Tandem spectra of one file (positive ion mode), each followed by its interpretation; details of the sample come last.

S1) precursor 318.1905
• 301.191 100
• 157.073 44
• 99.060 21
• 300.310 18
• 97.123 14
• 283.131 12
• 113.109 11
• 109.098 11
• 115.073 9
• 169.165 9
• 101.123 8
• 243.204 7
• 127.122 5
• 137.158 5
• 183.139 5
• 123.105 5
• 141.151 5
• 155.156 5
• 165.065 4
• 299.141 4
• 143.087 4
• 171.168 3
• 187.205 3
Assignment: Composition C15H28NO6+; not identified further. This scan alone may not settle the call. RT 273 s.

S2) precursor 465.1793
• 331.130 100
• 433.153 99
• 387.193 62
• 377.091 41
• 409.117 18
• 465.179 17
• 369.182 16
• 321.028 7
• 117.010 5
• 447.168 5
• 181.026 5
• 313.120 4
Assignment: Candidate ion formulas, none certain: C20H35O8P2+ (score 0.57, explains 100%). Top candidate: [M+H]+ of C20H34O8P2. Assuming C20H35O8P2+: fragment formulas: 447.168 C20H33O7P2+, 433.153 C19H31O7P2+, 409.117 C16H27O8P2+, 377.091 C15H23O7P2+, 369.182 C19H30O5P+, 321.028 C11H15O7P2+, 313.120 C15H22O5P+, 181.026 C5H10O5P+. Precursor loses CH4O to 433.153, C4H8 to 409.117. RT 271 s.

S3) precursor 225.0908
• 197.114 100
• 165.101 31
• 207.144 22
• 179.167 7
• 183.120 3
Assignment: Composition C15H13O2+; not identified further. This scan alone may not settle the call. Much of the strong signal is not assigned to this ion. RT 264 s.

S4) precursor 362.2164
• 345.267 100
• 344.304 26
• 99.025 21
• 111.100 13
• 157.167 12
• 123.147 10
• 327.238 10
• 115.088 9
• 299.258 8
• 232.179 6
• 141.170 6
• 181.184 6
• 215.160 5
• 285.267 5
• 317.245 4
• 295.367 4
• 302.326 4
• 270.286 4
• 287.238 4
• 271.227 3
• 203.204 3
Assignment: Composition C17H32NO7+; not identified further. This scan alone may not settle the call. Much of the strong signal is not assigned to this ion. RT 276 s.

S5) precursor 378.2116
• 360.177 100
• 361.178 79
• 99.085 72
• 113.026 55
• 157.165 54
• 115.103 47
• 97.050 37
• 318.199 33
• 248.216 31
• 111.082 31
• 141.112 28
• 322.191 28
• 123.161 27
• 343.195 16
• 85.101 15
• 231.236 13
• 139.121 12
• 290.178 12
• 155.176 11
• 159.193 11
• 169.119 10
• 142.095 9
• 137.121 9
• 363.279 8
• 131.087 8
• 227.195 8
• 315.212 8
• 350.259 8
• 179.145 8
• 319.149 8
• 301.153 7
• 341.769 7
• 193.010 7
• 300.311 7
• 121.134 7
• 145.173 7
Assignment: By mass alone: 97.050 C3H5N4+, 85.101 C6H13+. RT 265 s.

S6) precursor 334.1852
• 97.064 100 C6H9O+
• 113.060 86 C6H9O2+
• 115.075 83 C6H11O2+
• 101.060 77 C5H9O2+
• 99.044 60 C5H7O2+
• 131.070 58 C6H11O3+
• 169.086 58 C9H13O3+
• 109.065 38 C7H9O+
• 111.081 31 C7H11O+
• 215.127 25 C11H19O4+
• 95.085 23 C7H11+
• 123.080 23 C8H11O+
• 125.060 21 C7H9O2+
• 137.097 20 C9H13O+
• 316.192 20
• 153.091 19 C9H13O2+
• 316.150 18 C15H24O7+•
• 149.060 17 C9H9O2+
• 283.846 16
• 311.329 16
• 316.225 15
• 230.745 14
• 255.871 13
• 162.819 13
Assignment: C15H28NO7+; most likely C15H24O7 as [M+NH4]+. No structure assigned. This scan alone may not settle the call. RT 276 s.

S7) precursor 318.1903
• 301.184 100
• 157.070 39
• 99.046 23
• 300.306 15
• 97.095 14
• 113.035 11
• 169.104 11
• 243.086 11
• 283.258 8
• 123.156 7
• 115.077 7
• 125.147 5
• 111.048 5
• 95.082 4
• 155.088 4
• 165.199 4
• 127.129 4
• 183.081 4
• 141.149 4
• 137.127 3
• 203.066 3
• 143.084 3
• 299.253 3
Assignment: Composition C15H28NO6+; not identified further. This scan alone may not settle the call. Much of the strong signal is not assigned to this ion. RT 262 s.

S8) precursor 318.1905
• 99.044 100 C5H7O2+
• 97.064 39 C6H9O+
• 115.075 36 C6H11O2+
• 157.086 35 C8H13O3+
• 101.059 14 C5H9O2+
• 113.059 11 C6H9O2+
• 141.091 9 C8H13O2+
• 123.080 8 C8H11O+
• 318.193 7 precursor
• 137.096 6 C9H13O+
• 169.086 6 C9H13O3+
• 145.049 6 C6H9O4+
• 109.064 5 C7H9O+
• 95.085 5 C7H11+
• 127.075 5 C7H11O2+
• 111.044 5 C6H7O2+
• 125.060 5 C7H9O2+
• 203.091 4 C9H15O5+
• 111.080 4 C7H11O+
Assignment: C15H28NO6+; most likely C15H24O6 as [M+NH4]+. No structure assigned. RT 273 s.
Chance of each structure for C15H24O6 [M+NH4]+: CC=COC1C(C2COC(C)(C)O2)OC2OC(C)(C)OC21, p=11%; other, p=89%

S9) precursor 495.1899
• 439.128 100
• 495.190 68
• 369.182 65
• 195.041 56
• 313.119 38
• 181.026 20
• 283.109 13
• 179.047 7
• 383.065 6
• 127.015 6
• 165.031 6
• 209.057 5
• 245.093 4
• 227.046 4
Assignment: Candidate ion formulas, none certain: C21H37O9P2+ (score 0.77, explains 100%). Top candidate: [M+H]+ of C21H36O9P2. Assuming C21H37O9P2+: fragment formulas: 439.128 C17H29O9P2+, 383.065 C13H21O9P2+, 369.182 C19H30O5P+, 313.119 C15H22O5P+, 283.109 C14H20O4P+, 245.093 C11H18O4P+, 209.057 C7H14O5P+, 195.041 C6H12O5P+, 181.026 C5H10O5P+, 179.047 C6H12O4P+, 165.031 C5H10O4P+, 127.015 C2H8O4P+. Precursor loses C4H8 to 439.128. RT 262 s.

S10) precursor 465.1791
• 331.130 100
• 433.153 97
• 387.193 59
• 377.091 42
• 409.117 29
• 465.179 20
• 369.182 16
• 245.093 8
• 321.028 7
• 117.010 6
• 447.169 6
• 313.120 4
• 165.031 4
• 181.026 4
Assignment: Candidate ion formulas, none certain: C20H35O8P2+ (score 0.62, explains 100%). Top candidate: [M+H]+ of C20H34O8P2. Assuming C20H35O8P2+: main product ions: 447.169 C20H33O7P2+, 433.153 C19H31O7P2+, 409.117 C16H27O8P2+, 377.091 C15H23O7P2+, 369.182 C19H30O5P+, 321.028 C11H15O7P2+, 313.120 C15H22O5P+, 245.093 C11H18O4P+, 181.026 C5H10O5P+, 165.031 C5H10O4P+. Precursor loses CH4O to 433.153, C4H8 to 409.117. RT 261 s.

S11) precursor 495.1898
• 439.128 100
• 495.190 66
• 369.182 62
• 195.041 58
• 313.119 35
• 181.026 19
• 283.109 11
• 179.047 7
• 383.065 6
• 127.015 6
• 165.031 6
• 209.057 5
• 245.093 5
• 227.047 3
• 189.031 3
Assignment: Candidate ion formulas, none certain: C21H37O9P2+ (score 0.78, explains 100%). Top candidate: [M+H]+ of C21H36O9P2. Assuming C21H37O9P2+: fragments: 439.128 C17H29O9P2+, 383.065 C13H21O9P2+, 369.182 C19H30O5P+, 313.119 C15H22O5P+, 283.109 C14H20O4P+, 245.093 C11H18O4P+, 209.057 C7H14O5P+, 195.041 C6H12O5P+, 181.026 C5H10O5P+, 179.047 C6H12O4P+, 165.031 C5H10O4P+, 127.015 C2H8O4P+. Precursor loses C4H8 to 439.128. RT 272 s.

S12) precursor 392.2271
• 99.044 100 C5H7O2+
• 97.064 77 C6H9O+
• 113.059 71 C6H9O2+
• 115.075 49 C6H11O2+
• 101.059 38 C5H9O2+
• 123.080 38 C8H11O+
• 111.080 35 C7H11O+
• 131.070 34 C6H11O3+
• 141.091 31 C8H13O2+
• 169.086 29 C9H13O3+
• 95.085 29 C7H11+
• 109.064 26 C7H9O+
• 374.243 23
• 157.086 23 C8H13O3+
• 109.100 22 C8H13+
• 127.075 17 C7H11O2+
• 139.075 16 C8H11O2+
• 125.060 16 C7H9O2+
• 356.219 15
• 374.181 15
• 302.999 15
• 111.044 15 C6H7O2+
• 335.043 14
• 142.098 14
• 366.735 12
• 226.938 12
• 103.855 10
Assignment: Ion formula probably C18H34NO8+. RT 258 s.

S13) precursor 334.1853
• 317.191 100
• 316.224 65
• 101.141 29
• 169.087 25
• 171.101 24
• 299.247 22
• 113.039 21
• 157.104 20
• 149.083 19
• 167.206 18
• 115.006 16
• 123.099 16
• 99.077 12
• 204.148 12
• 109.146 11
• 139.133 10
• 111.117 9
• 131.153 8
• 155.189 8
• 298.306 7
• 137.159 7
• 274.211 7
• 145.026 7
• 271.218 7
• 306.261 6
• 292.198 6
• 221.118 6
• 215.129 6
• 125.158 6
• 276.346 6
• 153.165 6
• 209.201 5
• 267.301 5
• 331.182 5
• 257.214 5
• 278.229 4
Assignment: Composition C15H28NO7+; not identified further. This scan alone may not settle the call. Much of the strong signal is not assigned to this ion. RT 266 s.

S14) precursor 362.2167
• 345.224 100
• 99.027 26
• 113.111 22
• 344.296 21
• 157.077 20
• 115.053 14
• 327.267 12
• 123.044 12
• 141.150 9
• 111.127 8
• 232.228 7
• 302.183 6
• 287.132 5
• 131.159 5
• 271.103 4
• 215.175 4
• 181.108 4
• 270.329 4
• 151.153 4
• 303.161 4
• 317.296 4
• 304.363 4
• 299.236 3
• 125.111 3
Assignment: Composition C17H32NO7+; not identified further. This scan alone may not settle the call. Much of the strong signal is not assigned to this ion. RT 266 s.

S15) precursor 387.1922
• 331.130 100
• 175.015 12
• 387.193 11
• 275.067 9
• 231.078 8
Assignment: Candidate ion formulas, none certain: C19H32O6P+ (score 0.52, explains 100%). Top candidate: [M+H]+ of C19H31O6P. Assuming C19H32O6P+: main product ions: 331.130 C15H24O6P+, 275.067 C11H16O6P+, 231.078 C10H16O4P+, 175.015 C6H8O4P+. Precursor loses C4H8 to 331.130. RT 269 s.

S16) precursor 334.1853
• 97.065 100 C6H9O+
• 99.044 83 C5H7O2+
• 113.059 67 C6H9O2+
• 115.075 62 C6H11O2+
• 101.059 55 C5H9O2+
• 131.070 50 C6H11O3+
• 109.065 47 C7H9O+
• 169.086 44 C9H13O3+
• 123.080 44 C8H11O+
• 215.127 36 C11H19O4+
• 141.091 29 C8H13O2+
• 316.195 25
• 111.044 25 C6H7O2+
• 316.217 25
• 125.061 23
• 326.403 21
• 257.083 20
• 287.695 19
• 158.907 15
Assignment: C15H28NO7+; most likely C15H24O7 as [M+NH4]+. No structure assigned. This scan alone may not settle the call. RT 266 s.

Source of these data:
MS platform: LTQ Velos ETD
Run type: pooled QC
Method: LC-MS/MS lipidomics, positive mode
Study: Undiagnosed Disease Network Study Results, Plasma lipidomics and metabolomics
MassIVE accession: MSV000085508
